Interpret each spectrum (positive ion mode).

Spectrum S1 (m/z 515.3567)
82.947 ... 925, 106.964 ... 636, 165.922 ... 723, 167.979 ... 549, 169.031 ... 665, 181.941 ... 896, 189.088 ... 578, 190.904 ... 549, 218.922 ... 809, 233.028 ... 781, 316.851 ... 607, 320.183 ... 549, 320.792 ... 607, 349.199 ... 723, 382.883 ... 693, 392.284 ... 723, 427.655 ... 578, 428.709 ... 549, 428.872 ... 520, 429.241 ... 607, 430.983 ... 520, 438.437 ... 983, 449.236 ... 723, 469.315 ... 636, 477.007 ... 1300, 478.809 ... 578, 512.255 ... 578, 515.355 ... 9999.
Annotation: Tentative composition C28H51O8+. A better scan would help confirm this. It comes off at 10.0 min.

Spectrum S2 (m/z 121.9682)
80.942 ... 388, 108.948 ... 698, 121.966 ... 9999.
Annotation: Likely inorganic or metal-containing ion. A better scan would help confirm this. Confidence 0.66. It comes off at 10.1 min.

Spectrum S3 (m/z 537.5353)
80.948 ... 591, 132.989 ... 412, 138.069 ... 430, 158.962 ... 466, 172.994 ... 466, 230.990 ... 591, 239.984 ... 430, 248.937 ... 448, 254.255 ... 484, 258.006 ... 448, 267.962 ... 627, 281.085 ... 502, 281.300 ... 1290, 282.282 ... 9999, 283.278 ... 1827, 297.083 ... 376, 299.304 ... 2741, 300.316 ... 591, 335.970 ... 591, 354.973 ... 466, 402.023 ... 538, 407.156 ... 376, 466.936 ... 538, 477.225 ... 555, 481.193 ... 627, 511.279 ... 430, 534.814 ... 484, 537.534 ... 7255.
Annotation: C34H69N2O2+; most likely C34H68N2O2 as [M+H]+. No structure assigned. It comes off at 10.5 min.

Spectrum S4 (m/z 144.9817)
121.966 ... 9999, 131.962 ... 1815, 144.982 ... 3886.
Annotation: Likely inorganic or metal-containing ion. Confidence 0.80. It comes off at 10.1 min.

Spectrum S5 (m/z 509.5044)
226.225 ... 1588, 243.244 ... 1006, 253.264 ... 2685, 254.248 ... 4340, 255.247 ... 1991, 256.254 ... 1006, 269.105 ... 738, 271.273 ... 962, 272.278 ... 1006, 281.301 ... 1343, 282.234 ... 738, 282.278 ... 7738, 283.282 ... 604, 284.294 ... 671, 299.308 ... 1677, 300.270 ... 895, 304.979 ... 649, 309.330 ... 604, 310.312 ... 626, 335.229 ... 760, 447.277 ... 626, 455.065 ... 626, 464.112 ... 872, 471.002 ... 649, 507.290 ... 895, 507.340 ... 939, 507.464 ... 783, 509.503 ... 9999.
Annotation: Tentatively N-[2-(tetradecanoylamino)ethyl]hexadecanamide, CCCCCCCCCCCCCCCC(=O)NCCNC(=O)CCCCCCCCCCCCC or a related isomer (C32H64N2O2, [M+H]+). A better scan would help confirm this. Confidence 0.58. It comes off at 9.8 min.
Ranked candidates for C32H64N2O2 [M+H]+: N-[2-(tetradecanoylamino)ethyl]hexadecanamide, CCCCCCCCCCCCCCCC(=O)NCCNC(=O)CCCCCCCCCCCCC, p=0.58; none of these, p=0.42
Peaks: 253.264 = C16H33N2+; 254.248 = C16H32NO+; 271.273 = C16H35N2O+; 282.278 = C18H36NO+; 284.294 = C18H38NO+; 310.312 = C20H40NO+; 509.503 = C32H65N2O2+ (precursor)

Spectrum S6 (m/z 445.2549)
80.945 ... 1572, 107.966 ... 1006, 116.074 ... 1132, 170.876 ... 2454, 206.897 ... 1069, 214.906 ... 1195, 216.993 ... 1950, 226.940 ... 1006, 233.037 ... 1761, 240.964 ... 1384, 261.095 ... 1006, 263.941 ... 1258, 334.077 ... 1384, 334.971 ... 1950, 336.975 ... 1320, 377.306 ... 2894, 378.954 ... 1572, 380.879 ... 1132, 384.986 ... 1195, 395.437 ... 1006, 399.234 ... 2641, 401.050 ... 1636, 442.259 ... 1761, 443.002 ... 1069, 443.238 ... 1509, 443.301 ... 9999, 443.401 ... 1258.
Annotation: Tentative composition C24H38NaO6+. A better scan would help confirm this. It comes off at 10.1 min.

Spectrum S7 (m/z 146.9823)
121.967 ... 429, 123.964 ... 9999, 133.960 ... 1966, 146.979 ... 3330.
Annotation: Likely inorganic or metal-containing ion. Confidence 0.80. It comes off at 10.4 min.

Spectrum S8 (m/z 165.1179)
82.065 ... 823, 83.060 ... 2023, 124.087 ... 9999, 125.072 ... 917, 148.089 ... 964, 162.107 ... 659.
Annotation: No annotation. It comes off at 9.9 min.

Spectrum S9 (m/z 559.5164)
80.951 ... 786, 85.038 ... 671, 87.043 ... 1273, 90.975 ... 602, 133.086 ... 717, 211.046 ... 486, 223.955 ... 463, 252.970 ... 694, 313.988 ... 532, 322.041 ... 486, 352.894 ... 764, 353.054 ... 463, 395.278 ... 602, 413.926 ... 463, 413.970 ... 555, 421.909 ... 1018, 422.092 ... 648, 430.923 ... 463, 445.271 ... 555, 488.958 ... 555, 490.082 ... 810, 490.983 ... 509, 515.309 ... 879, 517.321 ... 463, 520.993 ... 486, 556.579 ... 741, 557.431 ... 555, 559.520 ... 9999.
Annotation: Tentative composition C34H68N2NaO2+. This ion alone may not settle the call. It comes off at 10.5 min.

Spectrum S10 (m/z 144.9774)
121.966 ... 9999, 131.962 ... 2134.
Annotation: Likely inorganic or metal-containing ion. Confidence 0.80. It comes off at 10.5 min.

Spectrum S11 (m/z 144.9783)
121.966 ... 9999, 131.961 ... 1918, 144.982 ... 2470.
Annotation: Likely inorganic or metal-containing ion. A better scan would help confirm this. Confidence 0.50. It comes off at 10.1 min.

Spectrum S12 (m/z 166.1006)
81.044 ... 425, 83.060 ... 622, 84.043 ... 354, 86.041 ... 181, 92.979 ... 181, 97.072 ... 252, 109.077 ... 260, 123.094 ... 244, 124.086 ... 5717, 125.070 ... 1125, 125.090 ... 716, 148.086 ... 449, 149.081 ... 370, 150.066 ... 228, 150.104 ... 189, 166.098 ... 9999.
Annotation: No confident match or formula. It comes off at 9.8 min.

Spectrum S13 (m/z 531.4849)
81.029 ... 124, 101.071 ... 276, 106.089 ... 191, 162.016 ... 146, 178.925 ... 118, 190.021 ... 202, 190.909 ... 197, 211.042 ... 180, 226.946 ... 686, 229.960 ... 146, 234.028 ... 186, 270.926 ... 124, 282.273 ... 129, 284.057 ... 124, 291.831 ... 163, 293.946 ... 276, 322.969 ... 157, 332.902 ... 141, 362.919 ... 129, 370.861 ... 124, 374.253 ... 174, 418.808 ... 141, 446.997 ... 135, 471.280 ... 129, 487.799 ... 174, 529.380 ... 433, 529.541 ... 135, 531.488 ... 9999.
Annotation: Ion formula C32H64N2NaO2+; adduct and structure open. This ion alone may not settle the call. It comes off at 9.8 min.

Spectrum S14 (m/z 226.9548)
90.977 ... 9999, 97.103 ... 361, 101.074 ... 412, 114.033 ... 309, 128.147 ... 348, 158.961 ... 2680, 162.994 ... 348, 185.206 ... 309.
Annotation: Likely inorganic or metal-containing ion. A better scan would help confirm this. Confidence 0.67. It comes off at 10.2 min.

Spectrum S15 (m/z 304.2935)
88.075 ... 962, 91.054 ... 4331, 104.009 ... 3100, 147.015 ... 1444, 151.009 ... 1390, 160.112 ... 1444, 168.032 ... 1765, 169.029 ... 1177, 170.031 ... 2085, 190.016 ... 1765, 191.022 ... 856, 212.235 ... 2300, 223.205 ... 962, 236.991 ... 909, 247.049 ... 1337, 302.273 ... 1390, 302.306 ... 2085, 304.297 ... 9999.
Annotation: Fragments with one fitting formula: 91.054 C7H7+, 88.075 C4H10NO+. It comes off at 10.4 min.

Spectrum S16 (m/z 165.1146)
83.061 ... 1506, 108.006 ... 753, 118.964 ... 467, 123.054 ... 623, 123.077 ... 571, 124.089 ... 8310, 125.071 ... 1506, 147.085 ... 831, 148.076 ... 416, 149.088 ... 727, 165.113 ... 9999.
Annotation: Fragments with one fitting formula: 83.061 C4H7N2+. It comes off at 10.4 min.

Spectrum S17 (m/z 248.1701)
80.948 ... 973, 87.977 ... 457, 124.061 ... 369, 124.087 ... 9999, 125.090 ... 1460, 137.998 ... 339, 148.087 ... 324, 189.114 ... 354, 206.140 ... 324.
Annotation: Tentative composition C11H23N2O4+. The selected precursor is its M+1 isotope peak. It comes off at 10.2 min.

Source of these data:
Instrument: maXis
Study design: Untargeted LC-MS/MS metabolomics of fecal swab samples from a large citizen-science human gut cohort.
Run type: blank
Data set: AmericanGut3K dataset
Keywords: Fecal
MassIVE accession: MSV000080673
